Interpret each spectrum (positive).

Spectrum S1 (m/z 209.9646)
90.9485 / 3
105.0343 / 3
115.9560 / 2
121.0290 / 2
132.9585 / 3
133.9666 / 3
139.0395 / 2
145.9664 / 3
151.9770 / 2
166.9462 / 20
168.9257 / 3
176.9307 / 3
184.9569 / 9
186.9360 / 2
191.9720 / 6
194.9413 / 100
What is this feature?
Reads as inorganic or metal-containing ion. Estimated probability 0.80. Retention time: 2.6 min.

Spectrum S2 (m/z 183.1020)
57.0709 / 35 (C4H9+)
67.0552 / 12 (C5H7+)
69.0706 / 10 (C5H9+)
71.0864 / 19 (C5H11+)
72.9380 / 12
81.0707 / 18 (C6H9+)
85.1018 / 9 (C6H13+ (loss of C4H2O3))
93.0706 / 15 (C7H9+ (loss of C3H6O3))
95.0498 / 14 (C6H7O+ (loss of C4H8O2))
95.0862 / 40 (C7H11+ (loss of C3H4O3))
97.9696 / 15
98.9850 / 11
105.0341 / 95 (C7H5O+ (loss of C3H10O2))
109.1018 / 25 (C8H13+ (loss of C2H2O3))
113.9642 / 100
119.0863 / 8 (C9H11+ (loss of CH2O2 + H2O))
121.0653 / 22 (C8H9O+ (loss of C2H6O2))
121.1016 / 8 (C9H13+ (loss of CH2O3))
123.0811 / 15
123.1175 / 20
131.9747 / 19
137.0964 / 19 (C9H13O+ (loss of CH2O2))
137.1329 / 11
141.9590 / 30
159.9701 / 15
165.0915 / 15 (C10H13O2+ (loss of H2O))
165.1275 / 9
183.1024 / 9 (precursor)
Identity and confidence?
Likely formula C10H14O3 ([M+H]+, ion C10H15O3+). Estimated probability 0.79. Retention time: 2.6 min.

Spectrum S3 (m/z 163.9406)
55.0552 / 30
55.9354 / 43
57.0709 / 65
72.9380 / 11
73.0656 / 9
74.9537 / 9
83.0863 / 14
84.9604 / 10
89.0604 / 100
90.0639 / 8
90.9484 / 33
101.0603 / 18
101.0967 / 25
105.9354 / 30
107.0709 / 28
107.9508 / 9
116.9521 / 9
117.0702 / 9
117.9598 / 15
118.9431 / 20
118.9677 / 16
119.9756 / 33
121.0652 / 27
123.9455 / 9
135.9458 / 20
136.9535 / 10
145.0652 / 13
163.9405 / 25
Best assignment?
Reads as inorganic or metal-containing ion. A better scan would help confirm this. Estimated probability 0.78. Retention time: 2.6 min.

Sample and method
Source given for the study: C57BL/6
Instrument: Q-Exactive
Preparation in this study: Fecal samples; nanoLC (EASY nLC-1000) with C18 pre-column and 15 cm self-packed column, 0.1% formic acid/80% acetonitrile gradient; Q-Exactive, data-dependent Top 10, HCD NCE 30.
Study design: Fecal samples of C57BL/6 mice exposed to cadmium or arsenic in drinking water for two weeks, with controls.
Method: nanoLC Q-Exactive positive DDA
Title: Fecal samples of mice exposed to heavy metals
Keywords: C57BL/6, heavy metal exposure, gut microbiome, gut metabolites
